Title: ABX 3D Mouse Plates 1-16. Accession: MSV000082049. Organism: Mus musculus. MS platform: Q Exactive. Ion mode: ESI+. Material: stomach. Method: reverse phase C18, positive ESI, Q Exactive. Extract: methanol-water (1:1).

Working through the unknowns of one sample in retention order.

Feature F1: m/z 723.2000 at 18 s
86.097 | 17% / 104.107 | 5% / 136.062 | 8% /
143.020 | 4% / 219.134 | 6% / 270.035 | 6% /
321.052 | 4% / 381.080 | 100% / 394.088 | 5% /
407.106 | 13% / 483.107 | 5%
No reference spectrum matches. No confident formula. Fragments with one fitting formula: 136.062 C5H6N5+, 86.097 C5H12N+.

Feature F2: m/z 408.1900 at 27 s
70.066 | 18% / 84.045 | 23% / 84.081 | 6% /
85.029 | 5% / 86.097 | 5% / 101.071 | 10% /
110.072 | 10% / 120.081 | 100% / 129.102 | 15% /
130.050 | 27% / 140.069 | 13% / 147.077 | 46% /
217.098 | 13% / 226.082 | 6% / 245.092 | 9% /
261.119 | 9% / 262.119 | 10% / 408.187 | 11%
[M+H]+ of C18H25N5O6; probably Phe-Asn-Gln, NC(=O)CCC(NC(=O)C(CC(N)=O)NC(=O)C(N)Cc1ccccc1)C(=O)O or a near isomer. Class: Polypeptides. (p = 0.74).
Candidates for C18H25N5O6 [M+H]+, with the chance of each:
- Phe-Asn-Gln, NC(=O)CCC(NC(=O)C(CC(N)=O)NC(=O)C(N)Cc1ccccc1)C(=O)O: 74%
- something else: 26%
Peak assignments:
- 70.066 C4H8N+
- 84.045 C4H6NO+
- 84.081 C5H10N+
- 85.029 C4H5O2+
- 86.097 C5H12N+
- 101.071 C4H9N2O+
- 110.072 C5H8N3+
- 120.081 C8H10N+
- 129.102 C6H13N2O+
- 130.050 C5H8NO3+
- 147.077 C5H11N2O3+
- 217.098 C12H13N2O2+ (loss of C6H13N3O4)
- 226.082 C9H12N3O4+ (loss of C9H14N2O2)
- 245.092 C13H13N2O3+ (loss of C5H13N3O3)
- 261.119 C9H17N4O5+ (loss of C9H9NO)
- 262.119 C13H16N3O3+ (loss of C5H10N2O3)
- 408.187 C18H26N5O6+ precursor

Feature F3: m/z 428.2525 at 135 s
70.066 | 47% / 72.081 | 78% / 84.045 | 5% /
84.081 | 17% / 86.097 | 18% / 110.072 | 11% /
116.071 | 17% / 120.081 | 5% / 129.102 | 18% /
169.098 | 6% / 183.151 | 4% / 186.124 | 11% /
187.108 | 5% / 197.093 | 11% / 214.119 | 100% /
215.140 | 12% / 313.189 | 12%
Ion C19H34N5O6+, likely [M+H]+ of C19H33N5O6; structure open. Class: Carboxylic acids and derivatives. (p = 0.85).
Peak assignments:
- 70.066 C4H8N+
- 72.081 C4H10N+
- 84.045 C4H6NO+
- 84.081 C5H10N+
- 86.097 C5H12N+
- 110.072 C5H8N3+
- 116.071 C5H10NO2+
- 120.081 C8H10N+
- 129.102 C6H13N2O+
- 169.098 C8H13N2O2+
- 186.124 C8H16N3O2+
- 187.108 C8H15N2O3+
- 197.093 C9H13N2O3+
- 214.119 C9H16N3O3+
- 215.140 C10H19N2O3+

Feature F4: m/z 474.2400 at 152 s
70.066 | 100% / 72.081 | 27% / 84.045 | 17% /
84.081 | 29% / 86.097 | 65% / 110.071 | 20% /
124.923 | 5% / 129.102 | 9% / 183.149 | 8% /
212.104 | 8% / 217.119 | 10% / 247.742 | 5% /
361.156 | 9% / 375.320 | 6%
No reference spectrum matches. Ranked ion formulas (unconfirmed): C28H32N3O4+, score 0.11. Fragments with one fitting formula: 129.102 C6H13N2O+, 110.071 C5H8N3+, 86.097 C5H12N+, 84.081 C5H10N+, 84.045 C4H6NO+, 72.081 C4H10N+, 70.066 C4H8N+.

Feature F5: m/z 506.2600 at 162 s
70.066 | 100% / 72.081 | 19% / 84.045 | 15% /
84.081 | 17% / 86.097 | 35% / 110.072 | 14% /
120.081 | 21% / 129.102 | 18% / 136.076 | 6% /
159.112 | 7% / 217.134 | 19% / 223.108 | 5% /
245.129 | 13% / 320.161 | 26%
Ion formula probably C24H36N5O7+. Another ion of the same compound would help confirm this. (p = 0.51).
Peak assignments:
- 70.066 C4H8N+
- 72.081 C4H10N+
- 84.045 C4H6NO+
- 84.081 C5H10N+
- 86.097 C5H12N+
- 110.072 C5H8N3+
- 120.081 C8H10N+
- 129.102 C6H13N2O+
- 136.076 C8H10NO+
- 217.134 C13H17N2O+
- 223.108 C11H15N2O3+
- 245.129 C14H17N2O2+
- 320.161 C16H22N3O4+ (loss of C8H14N2O3)

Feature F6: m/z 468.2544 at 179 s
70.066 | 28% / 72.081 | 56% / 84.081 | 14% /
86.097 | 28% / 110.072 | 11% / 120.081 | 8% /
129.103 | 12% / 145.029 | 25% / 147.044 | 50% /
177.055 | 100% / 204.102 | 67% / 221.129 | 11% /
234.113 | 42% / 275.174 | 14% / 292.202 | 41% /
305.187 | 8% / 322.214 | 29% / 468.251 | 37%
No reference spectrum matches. No confident formula. Fragments with one fitting formula: 129.103 C6H13N2O+, 120.081 C8H10N+, 110.072 C5H8N3+, 86.097 C5H12N+, 84.081 C5H10N+, 72.081 C4H10N+, 70.066 C4H8N+.

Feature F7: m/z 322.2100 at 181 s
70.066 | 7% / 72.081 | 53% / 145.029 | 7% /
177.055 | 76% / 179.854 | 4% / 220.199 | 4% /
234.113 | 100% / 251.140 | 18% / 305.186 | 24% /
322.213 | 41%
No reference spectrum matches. Ranked ion formulas (unconfirmed): C15H29N3NaO3+, score 0.18. Fragments with one fitting formula: 72.081 C4H10N+, 70.066 C4H8N+.

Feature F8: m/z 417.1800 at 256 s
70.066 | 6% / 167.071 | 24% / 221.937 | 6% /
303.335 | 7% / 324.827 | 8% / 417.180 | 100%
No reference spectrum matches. No confident formula. Fragments with one fitting formula: 167.071 C9H11O3+, 70.066 C4H8N+.

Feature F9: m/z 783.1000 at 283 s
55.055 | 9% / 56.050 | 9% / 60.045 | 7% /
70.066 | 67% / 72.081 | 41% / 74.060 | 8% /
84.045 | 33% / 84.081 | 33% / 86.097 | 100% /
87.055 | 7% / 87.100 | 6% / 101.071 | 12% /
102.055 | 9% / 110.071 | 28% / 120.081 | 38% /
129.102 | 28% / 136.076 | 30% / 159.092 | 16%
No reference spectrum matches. No confident formula. Fragments with one fitting formula: 159.092 C10H11N2+, 136.076 C8H10NO+, 129.102 C6H13N2O+, 120.081 C8H10N+, 110.071 C5H8N3+, 102.055 C4H8NO2+, 101.071 C4H9N2O+, 87.055 C3H7N2O+, 86.097 C5H12N+, 84.081 C5H10N+, 84.045 C4H6NO+, 74.060 C3H8NO+, 72.081 C4H10N+, 70.066 C4H8N+, 60.045 C2H6NO+, 56.050 C3H6N+, 55.055 C4H7+.

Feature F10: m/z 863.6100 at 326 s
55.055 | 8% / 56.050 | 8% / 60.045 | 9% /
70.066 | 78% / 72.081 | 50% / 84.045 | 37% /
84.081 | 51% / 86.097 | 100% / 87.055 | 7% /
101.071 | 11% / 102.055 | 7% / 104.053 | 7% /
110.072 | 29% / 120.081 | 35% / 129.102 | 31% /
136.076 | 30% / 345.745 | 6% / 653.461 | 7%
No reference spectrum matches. No confident formula. Fragments with one fitting formula: 136.076 C8H10NO+, 129.102 C6H13N2O+, 120.081 C8H10N+, 110.072 C5H8N3+, 102.055 C4H8NO2+, 101.071 C4H9N2O+, 87.055 C3H7N2O+, 86.097 C5H12N+, 84.081 C5H10N+, 84.045 C4H6NO+, 72.081 C4H10N+, 70.066 C4H8N+, 60.045 C2H6NO+, 56.050 C3H6N+, 55.055 C4H7+.

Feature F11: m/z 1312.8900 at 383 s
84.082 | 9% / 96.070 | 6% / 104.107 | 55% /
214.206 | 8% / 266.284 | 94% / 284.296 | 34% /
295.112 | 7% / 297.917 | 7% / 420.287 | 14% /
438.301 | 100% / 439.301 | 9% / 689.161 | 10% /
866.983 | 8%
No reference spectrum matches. No confident formula. Fragments with one fitting formula: 104.107 C5H14NO+, 84.082 C5H10N+.

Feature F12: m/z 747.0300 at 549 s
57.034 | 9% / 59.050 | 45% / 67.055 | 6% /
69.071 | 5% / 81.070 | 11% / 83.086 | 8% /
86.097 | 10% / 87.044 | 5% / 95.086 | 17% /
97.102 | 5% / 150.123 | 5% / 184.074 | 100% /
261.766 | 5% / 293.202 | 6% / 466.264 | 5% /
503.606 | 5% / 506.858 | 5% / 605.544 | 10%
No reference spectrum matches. No confident formula. Fragments with one fitting formula: 95.086 C7H11+, 87.044 C4H7O2+, 86.097 C5H12N+, 83.086 C6H11+, 81.070 C6H9+, 67.055 C5H7+, 59.050 C3H7O+, 57.034 C3H5O+.
